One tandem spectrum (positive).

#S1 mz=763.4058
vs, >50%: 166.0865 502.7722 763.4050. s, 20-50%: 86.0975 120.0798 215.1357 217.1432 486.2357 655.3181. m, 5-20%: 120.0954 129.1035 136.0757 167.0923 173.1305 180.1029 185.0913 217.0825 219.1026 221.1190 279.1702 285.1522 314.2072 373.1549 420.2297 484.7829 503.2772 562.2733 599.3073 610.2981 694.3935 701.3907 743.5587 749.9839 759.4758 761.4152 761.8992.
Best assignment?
Low-mass fragments fit 166.0865 C9H12NO2+, 136.0757 C8H10NO+. No confident formula. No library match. Observed at 294 s.

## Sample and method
Species: Homo sapiens
Acquired on: maXis
Extract: ethyl acetate and methanol
Method: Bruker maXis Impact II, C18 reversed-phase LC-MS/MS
Material: sputum
Clinical group: cystic fibrosis
Project: Longitudinal CF Sputum Samples
Keywords: Cystic Fibrosis
